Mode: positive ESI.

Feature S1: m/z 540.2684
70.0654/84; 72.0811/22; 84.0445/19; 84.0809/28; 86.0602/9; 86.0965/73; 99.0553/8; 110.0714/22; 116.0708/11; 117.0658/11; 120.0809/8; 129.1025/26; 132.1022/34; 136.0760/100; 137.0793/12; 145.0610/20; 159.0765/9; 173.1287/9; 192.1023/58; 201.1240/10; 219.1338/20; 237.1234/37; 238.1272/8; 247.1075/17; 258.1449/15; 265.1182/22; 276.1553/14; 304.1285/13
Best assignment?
Best ion formula, uncertain: C24H38N5O9+. Elutes at 2.2 min.
Peak assignments: m/z 70.0654 C4H8N+ | m/z 72.0811 C4H10N+ | m/z 84.0445 C4H6NO+ | m/z 84.0809 C5H10N+ | m/z 86.0602 C4H8NO+ | m/z 86.0965 C5H12N+ | m/z 99.0553 C4H7N2O+ | m/z 110.0714 C5H8N3+ | m/z 116.0708 C5H10NO2+ | m/z 117.0658 C4H9N2O2+ | m/z 120.0809 C8H10N+ | m/z 129.1025 C6H13N2O+ | m/z 132.1022 C6H14NO2+ | m/z 136.0760 C8H10NO+ | m/z 145.0610 C5H9N2O3+ | m/z 159.0765 C6H11N2O3+ | m/z 173.1287 C8H17N2O2+ | m/z 192.1023 C11H14NO2+ | m/z 201.1240 C9H17N2O3+ | m/z 219.1338 C9H19N2O4+ | m/z 237.1234 C12H17N2O3+ | m/z 247.1075 C13H15N2O3+ | m/z 258.1449 C11H20N3O4+ | m/z 265.1182 C13H17N2O4+ | m/z 276.1553 C11H22N3O5+ | m/z 304.1285 C15H18N3O4+

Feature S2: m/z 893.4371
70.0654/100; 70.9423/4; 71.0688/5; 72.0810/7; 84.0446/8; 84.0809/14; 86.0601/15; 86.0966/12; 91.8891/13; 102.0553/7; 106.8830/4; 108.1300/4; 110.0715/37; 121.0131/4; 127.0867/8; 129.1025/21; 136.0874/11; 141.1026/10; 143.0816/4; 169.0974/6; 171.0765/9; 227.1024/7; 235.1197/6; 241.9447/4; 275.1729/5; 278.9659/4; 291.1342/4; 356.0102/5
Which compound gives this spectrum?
Small ions: 171.0765 C7H11N2O3+, 169.0974 C8H13N2O2+, 141.1026 C7H13N2O+, 129.1025 C6H13N2O+, 127.0867 C6H11N2O+, 110.0715 C5H8N3+, 102.0553 C4H8NO2+, 86.0966 C5H12N+, 86.0601 C4H8NO+, 84.0809 C5H10N+, 84.0446 C4H6NO+, 72.0810 C4H10N+, 70.0654 C4H8N+. Possible markers: 110.0715 (histidine immonium), 70.0654 (proline immonium). Elutes at 2.3 min.

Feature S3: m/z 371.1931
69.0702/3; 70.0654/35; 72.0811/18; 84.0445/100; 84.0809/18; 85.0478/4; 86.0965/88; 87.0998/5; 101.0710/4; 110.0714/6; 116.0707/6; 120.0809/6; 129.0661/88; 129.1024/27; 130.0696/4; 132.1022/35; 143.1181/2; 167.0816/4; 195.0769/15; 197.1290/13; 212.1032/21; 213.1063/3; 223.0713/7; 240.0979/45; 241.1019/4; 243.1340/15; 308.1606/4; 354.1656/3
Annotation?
Likely formula C16H26N4O6 ([M+H]+, ion C16H27N4O6+). Elutes at 2.3 min.
Ranked candidates for C16H26N4O6 [M+H]+: CC(C)CC(NC(=O)C(CCC(N)=O)NC(=O)C1CCC(=O)N1)C(=O)O (in silico): 0.09 | CCC(C)C(NC(=O)C(CCC(N)=O)NC(=O)C1CCC(=O)N1)C(=O)O (in silico): 0.03 | none of these: 0.88
Peak assignments: m/z 70.0654 C4H8N+ | m/z 72.0811 C4H10N+ | m/z 84.0445 C4H6NO+ | m/z 84.0809 C5H10N+ | m/z 86.0965 C5H12N+ | m/z 110.0714 C5H8N3+ | m/z 116.0707 C5H10NO2+ | m/z 120.0809 C8H10N+ | m/z 129.0661 C5H9N2O2+ | m/z 129.1024 C6H13N2O+ | m/z 132.1022 C6H14NO2+ | m/z 167.0816 C8H11N2O2+ | m/z 195.0769 C9H11N2O3+ | m/z 197.1290 C10H17N2O2+ | m/z 212.1032 C9H14N3O3+ | m/z 223.0713 C10H11N2O4+ | m/z 240.0979 C10H14N3O4+ | m/z 243.1340 C11H19N2O4+

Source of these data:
Species: Bifidobacterium longum
Mass spectrometer: Q Exactive
Preparation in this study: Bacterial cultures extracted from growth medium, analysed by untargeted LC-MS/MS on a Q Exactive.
Sample metadata: strain: G000007525 | Bifidobacterium longum subsp. longum 44B; material: bacterial culture; time: 72 h; treatment: bile acids added
Dataset: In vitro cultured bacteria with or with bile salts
Keywords: Bile acids, Mono-culture
